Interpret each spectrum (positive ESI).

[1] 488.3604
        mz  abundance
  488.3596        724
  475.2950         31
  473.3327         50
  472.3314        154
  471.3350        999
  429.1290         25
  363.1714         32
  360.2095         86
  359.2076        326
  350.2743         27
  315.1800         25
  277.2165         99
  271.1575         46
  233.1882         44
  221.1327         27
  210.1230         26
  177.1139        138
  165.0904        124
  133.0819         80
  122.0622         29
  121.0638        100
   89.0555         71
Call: Composition C26H50NO7+; not identified further. A better scan would help confirm this. Retention time: 9.4 min.

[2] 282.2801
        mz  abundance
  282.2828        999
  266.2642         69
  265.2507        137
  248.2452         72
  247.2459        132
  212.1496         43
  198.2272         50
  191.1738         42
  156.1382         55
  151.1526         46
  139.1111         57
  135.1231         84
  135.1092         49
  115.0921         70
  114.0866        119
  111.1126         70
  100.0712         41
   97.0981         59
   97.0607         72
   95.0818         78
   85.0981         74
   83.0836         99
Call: No confident formula. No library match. Retention time: 9.4 min.

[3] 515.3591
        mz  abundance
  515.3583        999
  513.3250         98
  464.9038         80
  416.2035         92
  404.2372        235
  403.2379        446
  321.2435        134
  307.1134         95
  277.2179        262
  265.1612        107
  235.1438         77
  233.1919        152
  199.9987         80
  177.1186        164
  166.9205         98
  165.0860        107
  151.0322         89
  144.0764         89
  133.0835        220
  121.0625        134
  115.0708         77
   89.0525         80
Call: Best ion formula, uncertain: C28H51O8+. A better scan would help confirm this. Retention time: 9.4 min.

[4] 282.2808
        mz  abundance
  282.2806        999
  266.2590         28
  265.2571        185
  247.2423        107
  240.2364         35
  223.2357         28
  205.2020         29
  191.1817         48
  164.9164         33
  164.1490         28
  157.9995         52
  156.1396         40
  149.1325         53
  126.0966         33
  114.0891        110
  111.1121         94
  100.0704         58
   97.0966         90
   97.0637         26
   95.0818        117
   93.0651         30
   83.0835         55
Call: Best ion formula, uncertain: C18H36NO+. A better scan would help confirm this. Retention time: 9.4 min.

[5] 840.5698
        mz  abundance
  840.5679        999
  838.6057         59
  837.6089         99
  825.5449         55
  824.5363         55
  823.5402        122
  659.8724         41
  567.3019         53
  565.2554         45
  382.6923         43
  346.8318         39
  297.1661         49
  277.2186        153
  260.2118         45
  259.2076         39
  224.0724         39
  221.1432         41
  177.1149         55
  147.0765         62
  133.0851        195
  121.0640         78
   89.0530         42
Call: Best ion formula, uncertain: C42H82NO15+. A better scan would help confirm this. Retention time: 9.4 min.

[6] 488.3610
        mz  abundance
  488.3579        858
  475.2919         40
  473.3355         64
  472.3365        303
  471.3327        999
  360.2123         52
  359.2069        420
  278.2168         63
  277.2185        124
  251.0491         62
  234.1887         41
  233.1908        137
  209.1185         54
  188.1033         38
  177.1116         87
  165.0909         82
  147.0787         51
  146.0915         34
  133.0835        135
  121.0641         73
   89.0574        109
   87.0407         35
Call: Likely CC(C)(C)CC(C)(C)c1ccc(OCCOCCOCCOCCOCCOCCO)cc1 (C26H46O7, [M+NH4]+). Retention time: 9.4 min.
Candidates for C26H46O7 [M+NH4]+, with the chance of each: CC(C)(C)CC(C)(C)c1ccc(OCCOCCOCCOCCOCCOCCO)cc1, p=74% | other, p=26%
Fragment ions: 121.0641 C8H9O+ | 147.0787 C10H11O+ | 165.0909 C10H13O2+ | 233.1908 C16H25O+ (piece *CCOc1ccc(C(C)(C)CC(C)(C)C)cc1) | 359.2069 C18H31O7+ (piece *c1ccc(OCCOCCOCCOCCOCCOCCO)cc1) | 471.3327 C26H47O7+ loss of NH3 | 488.3579 C26H50NO7+ (precursor)

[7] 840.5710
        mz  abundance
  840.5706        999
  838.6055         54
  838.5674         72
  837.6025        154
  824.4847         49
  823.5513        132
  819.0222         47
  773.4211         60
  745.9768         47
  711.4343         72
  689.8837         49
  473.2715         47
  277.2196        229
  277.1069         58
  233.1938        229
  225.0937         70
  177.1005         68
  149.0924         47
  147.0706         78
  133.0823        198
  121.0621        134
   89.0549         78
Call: Best ion formula, uncertain: C42H82NO15+. A better scan would help confirm this. Retention time: 9.5 min.

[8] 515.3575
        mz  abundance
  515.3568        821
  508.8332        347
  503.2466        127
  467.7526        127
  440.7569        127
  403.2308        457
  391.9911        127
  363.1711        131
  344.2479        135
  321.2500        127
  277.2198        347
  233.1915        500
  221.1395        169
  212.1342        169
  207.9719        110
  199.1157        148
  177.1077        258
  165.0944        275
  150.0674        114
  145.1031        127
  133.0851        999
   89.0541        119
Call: Best ion formula, uncertain: C28H51O8+. Retention time: 9.5 min.

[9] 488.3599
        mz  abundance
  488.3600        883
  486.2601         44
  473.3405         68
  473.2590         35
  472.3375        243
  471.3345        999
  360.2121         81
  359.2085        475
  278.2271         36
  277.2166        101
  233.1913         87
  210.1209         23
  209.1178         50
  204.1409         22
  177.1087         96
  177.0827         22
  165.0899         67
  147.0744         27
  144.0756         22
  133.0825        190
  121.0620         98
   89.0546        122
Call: Likely CC(C)(C)CC(C)(C)c1ccc(OCCOCCOCCOCCOCCOCCO)cc1 (C26H46O7, [M+NH4]+). Retention time: 9.5 min.
Candidates for C26H46O7 [M+NH4]+, with the chance of each: CC(C)(C)CC(C)(C)c1ccc(OCCOCCOCCOCCOCCOCCO)cc1, p=75% | other, p=25%
Fragment ions: 165.0899 C10H13O2+ | 209.1178 C12H17O3+ | 233.1913 C16H25O+ (piece *CCOc1ccc(C(C)(C)CC(C)(C)C)cc1) | 359.2085 C18H31O7+ (piece *c1ccc(OCCOCCOCCOCCOCCOCCO)cc1) | 471.3345 C26H47O7+ loss of NH3 | 488.3600 C26H50NO7+ (precursor)

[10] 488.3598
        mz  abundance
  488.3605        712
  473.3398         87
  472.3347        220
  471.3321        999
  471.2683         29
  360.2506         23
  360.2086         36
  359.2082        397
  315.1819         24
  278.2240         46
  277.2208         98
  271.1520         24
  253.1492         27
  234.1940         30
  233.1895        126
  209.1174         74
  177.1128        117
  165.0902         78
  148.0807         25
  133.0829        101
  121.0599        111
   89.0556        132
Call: Likely CC(C)(C)CC(C)(C)c1ccc(OCCOCCOCCOCCOCCOCCO)cc1 (C26H46O7, [M+NH4]+). Retention time: 9.5 min.
Candidates for C26H46O7 [M+NH4]+, with the chance of each: CC(C)(C)CC(C)(C)c1ccc(OCCOCCOCCOCCOCCOCCO)cc1, p=75% | other, p=25%
Fragment ions: 165.0902 C10H13O2+ | 209.1174 C12H17O3+ | 233.1895 C16H25O+ (piece *CCOc1ccc(C(C)(C)CC(C)(C)C)cc1) | 359.2082 C18H31O7+ (piece *c1ccc(OCCOCCOCCOCCOCCOCCO)cc1) | 471.3321 C26H47O7+ loss of NH3 | 488.3605 C26H50NO7+ (precursor)

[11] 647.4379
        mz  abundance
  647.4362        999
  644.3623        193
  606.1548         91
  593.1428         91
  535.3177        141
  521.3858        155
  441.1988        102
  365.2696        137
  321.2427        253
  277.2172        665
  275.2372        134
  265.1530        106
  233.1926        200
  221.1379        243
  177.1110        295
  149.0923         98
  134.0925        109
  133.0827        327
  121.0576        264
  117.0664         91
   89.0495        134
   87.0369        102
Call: Best ion formula, uncertain: C34H63O11+. Retention time: 9.5 min.

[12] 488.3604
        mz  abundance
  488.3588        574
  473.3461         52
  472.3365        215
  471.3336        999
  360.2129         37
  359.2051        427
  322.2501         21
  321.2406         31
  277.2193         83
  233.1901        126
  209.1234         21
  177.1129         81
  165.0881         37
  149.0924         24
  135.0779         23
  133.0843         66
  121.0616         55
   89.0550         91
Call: Likely CC(C)(C)CC(C)(C)c1ccc(OCCOCCOCCOCCOCCOCCO)cc1 (C26H46O7, [M+NH4]+). Likely class: Benzene and substituted derivatives. Retention time: 9.6 min.
Candidates for C26H46O7 [M+NH4]+, with the chance of each: CC(C)(C)CC(C)(C)c1ccc(OCCOCCOCCOCCOCCOCCO)cc1, p=75% | other, p=25%
Fragment ions: 233.1901 C16H25O+ (piece *CCOc1ccc(C(C)(C)CC(C)(C)C)cc1) | 359.2051 C18H31O7+ (piece *c1ccc(OCCOCCOCCOCCOCCOCCO)cc1) | 471.3336 C26H47O7+ loss of NH3 | 488.3588 C26H50NO7+ (precursor)

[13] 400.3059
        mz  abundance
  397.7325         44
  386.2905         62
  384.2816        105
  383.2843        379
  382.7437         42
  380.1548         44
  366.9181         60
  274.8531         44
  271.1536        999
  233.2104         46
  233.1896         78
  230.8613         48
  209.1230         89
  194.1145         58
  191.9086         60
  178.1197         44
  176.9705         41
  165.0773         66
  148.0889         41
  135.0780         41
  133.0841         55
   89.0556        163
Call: Composition C22H42NO5+; not identified further. A better scan would help confirm this. Retention time: 9.6 min.
Fragment ions: 233.2104 C13H29O3+ | 271.1536 C14H23O5+ | 386.2905 C21H40NO5+ loss of CH2

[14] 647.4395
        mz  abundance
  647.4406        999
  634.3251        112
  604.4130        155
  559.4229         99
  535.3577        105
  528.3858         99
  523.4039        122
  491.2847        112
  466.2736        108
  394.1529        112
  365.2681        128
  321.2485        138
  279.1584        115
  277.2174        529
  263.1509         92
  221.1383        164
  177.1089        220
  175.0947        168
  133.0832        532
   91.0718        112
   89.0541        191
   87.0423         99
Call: Best ion formula, uncertain: C34H63O11+. A better scan would help confirm this. Retention time: 9.6 min.

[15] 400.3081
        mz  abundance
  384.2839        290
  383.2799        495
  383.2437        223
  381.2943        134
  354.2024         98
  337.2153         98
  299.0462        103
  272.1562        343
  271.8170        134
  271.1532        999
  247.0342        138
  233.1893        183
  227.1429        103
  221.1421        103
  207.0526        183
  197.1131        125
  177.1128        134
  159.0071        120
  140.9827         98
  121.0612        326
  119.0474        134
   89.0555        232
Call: Composition C22H42NO5+; not identified further. A better scan would help confirm this. Retention time: 9.6 min.

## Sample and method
Sample origin: Citrus sinensis
Mass spectrometer: maXis 4G
Extract: ethanol (100%)
Material: leaf
Study: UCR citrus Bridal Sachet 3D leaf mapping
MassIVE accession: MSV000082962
